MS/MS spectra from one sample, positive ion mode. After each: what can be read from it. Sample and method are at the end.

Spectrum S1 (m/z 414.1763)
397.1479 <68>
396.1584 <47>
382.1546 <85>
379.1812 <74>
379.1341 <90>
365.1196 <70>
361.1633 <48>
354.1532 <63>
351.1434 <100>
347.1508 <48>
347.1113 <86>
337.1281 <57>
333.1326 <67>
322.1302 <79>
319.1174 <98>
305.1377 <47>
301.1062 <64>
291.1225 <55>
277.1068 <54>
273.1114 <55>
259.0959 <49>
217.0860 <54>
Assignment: Ion formula probably C19H28NO9+. This ion alone may not settle the call. Retention 6.0 min.

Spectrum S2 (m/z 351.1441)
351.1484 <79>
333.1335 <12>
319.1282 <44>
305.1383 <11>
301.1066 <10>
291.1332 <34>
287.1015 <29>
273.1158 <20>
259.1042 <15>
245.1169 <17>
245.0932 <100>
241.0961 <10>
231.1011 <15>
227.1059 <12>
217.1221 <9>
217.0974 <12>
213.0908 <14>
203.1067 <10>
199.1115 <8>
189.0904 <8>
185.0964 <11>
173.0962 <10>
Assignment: Losses from the precursor: H2O to 333.1335. By mass alone: 173.0962 C12H13O+. Retention 6.1 min.

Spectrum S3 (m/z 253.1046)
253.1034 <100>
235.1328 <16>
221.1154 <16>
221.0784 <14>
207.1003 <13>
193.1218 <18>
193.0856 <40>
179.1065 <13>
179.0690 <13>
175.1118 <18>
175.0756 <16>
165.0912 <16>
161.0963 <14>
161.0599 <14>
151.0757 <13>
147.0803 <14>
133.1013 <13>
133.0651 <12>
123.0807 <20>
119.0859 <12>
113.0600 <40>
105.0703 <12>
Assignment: Losses from the precursor: CH4O to 221.0784, CH2O2 to 207.1003. By mass alone: 123.0807 C8H11O+, 113.0600 C6H9O2+. Retention 6.1 min.

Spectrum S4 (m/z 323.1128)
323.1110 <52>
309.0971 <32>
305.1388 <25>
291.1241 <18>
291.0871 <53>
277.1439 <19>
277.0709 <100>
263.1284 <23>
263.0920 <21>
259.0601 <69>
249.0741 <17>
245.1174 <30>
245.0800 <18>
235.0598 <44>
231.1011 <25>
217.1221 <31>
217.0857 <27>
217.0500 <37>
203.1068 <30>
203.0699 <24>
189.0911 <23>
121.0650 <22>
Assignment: Candidate ion formulas, none certain: C16H19O7+ (score 0.74, explains 64%). Assuming C16H19O7+: fragment formulas: 309.0971 C15H17O7+, 291.0871 C15H15O6+, 277.0709 C14H13O6+, 263.0920 C14H15O5+, 259.0601 C14H11O5+, 245.1174 C15H17O3+, 235.0598 C12H11O5+, 217.1221 C14H17O2+, 217.0857 C13H13O3+, 217.0500 C12H9O4+, 203.1068 C13H15O2+, 203.0699 C12H11O3+, 189.0911 C12H13O2+, 121.0650 C8H9O+. Losses from the precursor: CH4O to 291.0871, C2H6O to 277.0709, C2H4O2 to 263.0920. Retention 6.3 min.

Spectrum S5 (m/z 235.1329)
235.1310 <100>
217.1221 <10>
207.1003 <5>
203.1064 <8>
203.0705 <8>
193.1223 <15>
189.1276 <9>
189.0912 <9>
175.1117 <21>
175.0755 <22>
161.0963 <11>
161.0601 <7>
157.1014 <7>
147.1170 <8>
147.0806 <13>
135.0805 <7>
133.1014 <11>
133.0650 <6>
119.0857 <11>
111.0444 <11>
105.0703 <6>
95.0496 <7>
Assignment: Losses from the precursor: H2O to 217.1221, C2H2O to 193.1223, CH2O2 to 189.1276, C2H4O2 to 175.1117. By mass alone: 161.0963 C11H13O+, 157.1014 C12H13+, 147.1170 C11H15+, 147.0806 C10H11O+, 135.0805 C9H11O+, 133.1014 C10H13+, 119.0857 C9H11+, 111.0444 C6H7O2+, 105.0703 C8H9+, 95.0496 C6H7O+. Retention 6.7 min.

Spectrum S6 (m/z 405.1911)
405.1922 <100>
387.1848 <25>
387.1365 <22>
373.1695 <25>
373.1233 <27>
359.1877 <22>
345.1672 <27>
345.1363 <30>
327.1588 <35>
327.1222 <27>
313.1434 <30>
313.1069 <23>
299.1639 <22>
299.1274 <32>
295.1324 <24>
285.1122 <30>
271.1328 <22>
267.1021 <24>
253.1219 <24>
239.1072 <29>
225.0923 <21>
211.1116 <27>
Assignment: Likely formula C22H28O7 ([M+H]+, ion C22H29O7+). Retention 7.0 min.

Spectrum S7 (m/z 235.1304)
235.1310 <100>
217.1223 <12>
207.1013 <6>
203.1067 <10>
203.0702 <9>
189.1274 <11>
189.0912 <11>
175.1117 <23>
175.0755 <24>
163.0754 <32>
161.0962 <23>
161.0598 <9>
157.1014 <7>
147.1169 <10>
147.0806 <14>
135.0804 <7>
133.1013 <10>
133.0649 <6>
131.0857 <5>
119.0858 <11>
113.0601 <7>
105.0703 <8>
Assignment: Likely formula C12H20O3 ([M+Na]+, ion C12H20NaO3+). This ion alone may not settle the call. Estimated probability 0.76. Retention 7.1 min.
Peak formulas, by exact mass: 105.0703 = C8H9+ | 113.0601 = C6H9O2+ | 119.0858 = C9H11+ | 131.0857 = C10H11+ | 133.0649 = C9H9O+ | 133.1013 = C10H13+ | 135.0804 = C9H11O+ | 147.0806 = C10H11O+ loss of C2H9NaO2 | 147.1169 = C11H15+ loss of CH5NaO3 | 157.1014 = C12H13+ loss of H7NaO3 | 161.0962 = C11H13O+ loss of CH7NaO2 | 175.1117 = C12H15O+ loss of H5NaO2 | 235.1310 = precursor

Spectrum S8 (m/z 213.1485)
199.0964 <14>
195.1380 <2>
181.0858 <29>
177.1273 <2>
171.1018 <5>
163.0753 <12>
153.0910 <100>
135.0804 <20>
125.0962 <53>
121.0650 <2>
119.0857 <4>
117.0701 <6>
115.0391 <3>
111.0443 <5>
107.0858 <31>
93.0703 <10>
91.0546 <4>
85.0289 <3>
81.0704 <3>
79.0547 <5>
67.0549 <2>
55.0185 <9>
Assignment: Likely formula C12H20O3 ([M+H]+, ion C12H21O3+). Estimated probability 0.81. Retention 7.1 min.
Peak formulas, by exact mass: 55.0185 = C3H3O+ | 79.0547 = C6H7+ | 93.0703 = C7H9+ | 107.0858 = C8H11+ | 111.0443 = C6H7O2+ | 117.0701 = C9H9+ loss of C3H12O3 | 119.0857 = C9H11+ loss of C3H10O3 | 125.0962 = C8H13O+ loss of C4H8O2 | 135.0804 = C9H11O+ loss of C3H10O2 | 153.0910 = C9H13O2+ loss of C3H8O | 171.1018 = C9H15O3+ loss of C3H6

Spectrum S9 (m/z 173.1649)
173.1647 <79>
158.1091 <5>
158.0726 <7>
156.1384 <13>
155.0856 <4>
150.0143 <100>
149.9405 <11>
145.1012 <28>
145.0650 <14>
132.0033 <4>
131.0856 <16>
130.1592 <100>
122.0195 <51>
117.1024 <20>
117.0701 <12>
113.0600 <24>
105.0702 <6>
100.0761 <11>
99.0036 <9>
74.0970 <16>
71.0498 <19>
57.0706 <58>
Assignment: Likely formula C9H20N2O ([M+H]+, ion C9H21N2O+). Retention 7.1 min.

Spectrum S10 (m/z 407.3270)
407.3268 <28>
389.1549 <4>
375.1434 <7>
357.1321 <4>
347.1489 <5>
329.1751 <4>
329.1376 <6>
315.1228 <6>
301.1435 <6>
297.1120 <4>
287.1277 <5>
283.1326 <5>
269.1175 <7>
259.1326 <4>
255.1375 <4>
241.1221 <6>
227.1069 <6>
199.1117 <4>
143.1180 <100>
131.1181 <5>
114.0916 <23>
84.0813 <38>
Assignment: Ion formula probably C24H43N2O3+. Estimated probability 0.82. Retention 7.2 min.
Peak formulas, by exact mass: 84.0813 = C5H10N+ | 114.0916 = C6H12NO+ | 131.1181 = C6H15N2O+ | 143.1180 = C7H15N2O+ | 407.3268 = precursor

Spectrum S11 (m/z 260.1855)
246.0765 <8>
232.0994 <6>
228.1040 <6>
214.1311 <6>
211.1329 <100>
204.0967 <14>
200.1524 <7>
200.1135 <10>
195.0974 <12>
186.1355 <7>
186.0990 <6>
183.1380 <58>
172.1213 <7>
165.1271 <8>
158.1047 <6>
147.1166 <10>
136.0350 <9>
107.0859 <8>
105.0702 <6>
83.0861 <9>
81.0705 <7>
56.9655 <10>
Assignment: Likely formula C13H22O4 ([M+NH4]+, ion C13H26NO4+). A better scan would help confirm this. Estimated probability 0.86. Retention 7.3 min.
Peak formulas, by exact mass: 81.0705 = C6H9+ | 83.0861 = C6H11+ | 105.0702 = C8H9+ | 107.0859 = C8H11+ | 147.1166 = C11H15+ | 165.1271 = C11H17O+ loss of C2H9NO3 | 183.1380 = C11H19O2+ loss of C2H7NO2 | 211.1329 = C12H19O3+ loss of CH7NO

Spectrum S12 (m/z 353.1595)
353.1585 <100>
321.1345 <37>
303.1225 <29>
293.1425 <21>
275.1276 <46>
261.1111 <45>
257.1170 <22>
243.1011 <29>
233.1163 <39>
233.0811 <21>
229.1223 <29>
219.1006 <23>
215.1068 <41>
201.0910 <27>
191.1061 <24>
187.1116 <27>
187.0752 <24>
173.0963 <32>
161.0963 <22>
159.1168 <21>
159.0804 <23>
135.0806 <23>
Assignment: Likely formula C18H24O7 ([M+H]+, ion C18H25O7+). Estimated probability 0.86. Retention 7.5 min.
Peak formulas, by exact mass: 135.0806 = C9H11O+ | 159.0804 = C11H11O+ | 159.1168 = C12H15+ | 161.0963 = C11H13O+ | 173.0963 = C12H13O+ | 187.0752 = C12H11O2+ | 187.1116 = C13H15O+ | 201.0910 = C13H13O2+ | 215.1068 = C14H15O2+ | 229.1223 = C15H17O2+ | 233.0811 = C13H13O4+ | 321.1345 = C17H21O6+ loss of CH4O | 353.1585 = precursor

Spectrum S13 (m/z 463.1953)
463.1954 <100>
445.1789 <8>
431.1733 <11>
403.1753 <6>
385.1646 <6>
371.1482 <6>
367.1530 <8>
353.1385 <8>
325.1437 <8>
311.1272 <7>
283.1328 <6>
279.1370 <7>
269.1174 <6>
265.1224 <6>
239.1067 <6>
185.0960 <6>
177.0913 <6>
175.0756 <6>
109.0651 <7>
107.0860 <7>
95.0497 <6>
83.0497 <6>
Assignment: Ion formula probably C24H31O9+. A better scan would help confirm this. Estimated probability 0.90. Retention 7.5 min.
Peak formulas, by exact mass: 83.0497 = C5H7O+ | 95.0497 = C6H7O+ | 107.0860 = C8H11+ | 109.0651 = C7H9O+ | 175.0756 = C11H11O2+ | 177.0913 = C11H13O2+ | 185.0960 = C13H13O+ | 239.1067 = C16H15O2+ | 265.1224 = C18H17O2+ | 269.1174 = C17H17O3+ | 283.1328 = C18H19O3+ | 325.1437 = C20H21O4+ | 353.1385 = C21H21O5+ | 385.1646 = C22H25O6+ loss of C2H6O3 | 403.1753 = C22H27O7+ loss of C2H4O2 | 463.1954 = precursor
Possible structures for C24H30O9 [M+H]+ (probability): COC(=O)C1CC(OC(C)=O)C(=O)C2C1(C)CCC1C(=O)OC(C(O)c3ccco3)CC12C (12%) | none of these (88%)

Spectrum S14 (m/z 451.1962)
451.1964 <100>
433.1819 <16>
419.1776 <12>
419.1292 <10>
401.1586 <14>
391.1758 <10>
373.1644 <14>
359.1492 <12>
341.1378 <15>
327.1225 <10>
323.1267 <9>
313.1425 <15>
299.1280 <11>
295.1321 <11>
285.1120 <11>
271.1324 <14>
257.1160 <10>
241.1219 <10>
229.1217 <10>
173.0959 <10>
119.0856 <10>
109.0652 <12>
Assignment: Ion formula C23H31O9+; adduct and structure open. Retention 7.6 min.

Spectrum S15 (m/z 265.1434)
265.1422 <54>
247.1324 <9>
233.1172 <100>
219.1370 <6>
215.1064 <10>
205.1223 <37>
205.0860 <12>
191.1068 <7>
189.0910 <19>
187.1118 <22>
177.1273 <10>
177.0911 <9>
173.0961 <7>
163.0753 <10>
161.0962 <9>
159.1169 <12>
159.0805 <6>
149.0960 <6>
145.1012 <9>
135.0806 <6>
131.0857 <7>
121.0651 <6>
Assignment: Losses from the precursor: CH4O to 233.1172, C2H4O2 to 205.1223. By mass alone: 173.0961 C12H13O+, 161.0962 C11H13O+, 159.1169 C12H15+, 159.0805 C11H11O+, 145.1012 C11H13+, 135.0806 C9H11O+, 131.0857 C10H11+, 121.0651 C8H9O+. Retention 7.8 min.

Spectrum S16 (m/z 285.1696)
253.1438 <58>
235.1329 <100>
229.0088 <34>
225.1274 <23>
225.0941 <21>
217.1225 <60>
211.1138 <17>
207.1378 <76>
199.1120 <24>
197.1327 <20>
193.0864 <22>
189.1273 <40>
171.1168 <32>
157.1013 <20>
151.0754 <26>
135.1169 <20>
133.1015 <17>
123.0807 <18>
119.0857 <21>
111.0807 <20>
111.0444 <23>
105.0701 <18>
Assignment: A weak lead: FA 14:3;O3 methyl ester, C15H24O5, [M+H]+. Estimated probability 0.51. Retention 7.8 min.
Peak formulas, by exact mass: 105.0701 = C8H9+ | 111.0444 = C6H7O2+ | 111.0807 = C7H11O+ | 119.0857 = C9H11+ | 123.0807 = C8H11O+ | 133.1015 = C10H13+ | 135.1169 = C10H15+ | 151.0754 = C9H11O2+ | 157.1013 = C12H13+ | 171.1168 = C13H15+ | 189.1273 = C13H17O+ loss of C2H8O4 | 199.1120 = C14H15O+ loss of CH10O4 | 207.1378 = C13H19O2+ loss of C2H6O3 | 217.1225 = C14H17O2+ loss of CH8O3 | 235.1329 = C14H19O3+ loss of CH6O2 | 253.1438 = C14H21O4+ loss of CH4O

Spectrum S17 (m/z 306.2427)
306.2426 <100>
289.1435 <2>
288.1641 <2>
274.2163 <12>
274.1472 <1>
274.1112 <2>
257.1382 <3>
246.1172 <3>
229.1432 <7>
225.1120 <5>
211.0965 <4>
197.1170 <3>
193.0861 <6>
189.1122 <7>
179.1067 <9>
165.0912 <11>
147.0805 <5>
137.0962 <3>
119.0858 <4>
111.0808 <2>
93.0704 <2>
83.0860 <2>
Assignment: Ion formula C19H32NO2+; adduct and structure open. Retention 7.9 min.

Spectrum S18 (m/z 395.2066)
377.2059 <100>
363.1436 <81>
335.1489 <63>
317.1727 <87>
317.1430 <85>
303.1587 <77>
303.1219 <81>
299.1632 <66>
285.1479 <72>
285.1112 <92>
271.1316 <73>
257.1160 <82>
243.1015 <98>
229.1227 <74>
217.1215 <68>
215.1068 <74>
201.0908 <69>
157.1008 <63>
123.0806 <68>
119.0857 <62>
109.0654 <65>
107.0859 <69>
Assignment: Ion formula probably C21H31O7+. Retention 8.1 min.

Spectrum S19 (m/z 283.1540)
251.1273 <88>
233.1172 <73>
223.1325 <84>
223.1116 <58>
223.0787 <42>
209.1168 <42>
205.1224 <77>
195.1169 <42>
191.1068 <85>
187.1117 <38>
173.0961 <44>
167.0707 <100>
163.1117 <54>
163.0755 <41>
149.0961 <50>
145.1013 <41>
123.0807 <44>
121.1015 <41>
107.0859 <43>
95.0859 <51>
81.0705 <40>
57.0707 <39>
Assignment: Likely formula C15H22O5 ([M+H]+, ion C15H23O5+). Estimated probability 0.90. Retention 8.3 min.
Peak formulas, by exact mass: 57.0707 = C4H9+ | 81.0705 = C6H9+ | 95.0859 = C7H11+ | 107.0859 = C8H11+ | 121.1015 = C9H13+ | 123.0807 = C8H11O+ | 145.1013 = C11H13+ | 149.0961 = C10H13O+ | 163.0755 = C10H11O2+ | 163.1117 = C11H15O+ | 167.0707 = C9H11O3+ | 173.0961 = C12H13O+ | 187.1117 = C13H15O+ loss of C2H8O4 | 191.1068 = C12H15O2+ loss of C3H8O3 | 205.1224 = C13H17O2+ loss of C2H6O3 | 223.1325 = C13H19O3+ loss of C2H4O2 | 233.1172 = C14H17O3+ loss of CH6O2

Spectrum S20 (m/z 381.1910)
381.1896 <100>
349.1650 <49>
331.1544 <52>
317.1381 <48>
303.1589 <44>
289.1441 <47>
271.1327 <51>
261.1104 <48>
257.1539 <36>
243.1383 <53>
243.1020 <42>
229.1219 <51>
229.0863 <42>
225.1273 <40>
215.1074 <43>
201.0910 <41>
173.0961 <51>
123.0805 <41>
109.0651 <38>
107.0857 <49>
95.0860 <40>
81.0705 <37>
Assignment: Likely formula C20H28O7 ([M+H]+, ion C20H29O7+). Estimated probability 0.88. Retention 8.4 min.
Peak formulas, by exact mass: 81.0705 = C6H9+ | 95.0860 = C7H11+ | 107.0857 = C8H11+ | 109.0651 = C7H9O+ | 123.0805 = C8H11O+ | 173.0961 = C12H13O+ | 201.0910 = C13H13O2+ | 215.1074 = C14H15O2+ | 243.1383 = C16H19O2+ | 257.1539 = C17H21O2+ | 271.1327 = C17H19O3+ | 289.1441 = C17H21O4+ loss of C3H8O3 | 331.1544 = C19H23O5+ loss of CH6O2 | 349.1650 = C19H25O6+ loss of CH4O | 381.1896 = precursor

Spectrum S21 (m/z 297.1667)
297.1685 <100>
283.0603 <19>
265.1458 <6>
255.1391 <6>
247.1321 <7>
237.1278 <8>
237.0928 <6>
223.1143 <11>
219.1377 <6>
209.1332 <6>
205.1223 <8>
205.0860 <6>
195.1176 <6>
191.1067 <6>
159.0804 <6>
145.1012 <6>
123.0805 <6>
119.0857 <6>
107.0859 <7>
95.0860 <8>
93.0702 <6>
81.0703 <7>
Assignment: Ion formula probably C14H26NaO5+. This ion alone may not settle the call. Estimated probability 0.66. Retention 8.7 min.
Peak formulas, by exact mass: 81.0703 = C6H9+ | 93.0702 = C7H9+ | 95.0860 = C7H11+ | 107.0859 = C8H11+ | 119.0857 = C9H11+ | 123.0805 = C8H11O+ | 145.1012 = C11H13+ | 159.0804 = C11H11O+ | 191.1067 = C12H15O2+ | 205.1223 = C13H17O2+ loss of CH9NaO3 | 219.1377 = C14H19O2+ loss of H7NaO3 | 297.1685 = precursor

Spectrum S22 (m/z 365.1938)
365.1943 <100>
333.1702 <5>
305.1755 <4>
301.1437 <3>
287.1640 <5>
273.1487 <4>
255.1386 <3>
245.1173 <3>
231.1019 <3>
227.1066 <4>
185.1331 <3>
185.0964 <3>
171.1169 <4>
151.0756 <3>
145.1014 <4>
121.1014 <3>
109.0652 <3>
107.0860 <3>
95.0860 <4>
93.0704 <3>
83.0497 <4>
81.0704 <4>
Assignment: Likely formula C18H30O6 ([M+Na]+, ion C18H30NaO6+). This ion alone may not settle the call. Estimated probability 0.78. Retention 9.1 min.
Peak formulas, by exact mass: 81.0704 = C6H9+ | 83.0497 = C5H7O+ | 93.0704 = C7H9+ | 95.0860 = C7H11+ | 107.0860 = C8H11+ | 109.0652 = C7H9O+ | 121.1014 = C9H13+ | 145.1014 = C11H13+ | 151.0756 = C9H11O2+ | 171.1169 = C13H15+ | 185.0964 = C13H13O+ | 185.1331 = C14H17+ | 227.1066 = C15H15O2+ | 245.1173 = C15H17O3+ | 255.1386 = C17H19O2+ | 273.1487 = C17H21O3+ loss of CH9NaO3 | 305.1755 = C18H25O4+ loss of H5NaO2 | 365.1943 = precursor

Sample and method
Source given for the study: dissolved organic matter
Instrument: Q Exactive Plus
Preparation in this study: Solid-phase extraction (PPL) of DOM; LC-MS/MS on Q Exactive Plus, positive mode, MS2 acquisition.
Material: dissolved organic matter, PPL extract
Dataset: NIOZ data for DOM interlaboratory study
Tags: NIOZ DOM interlaboratory study data
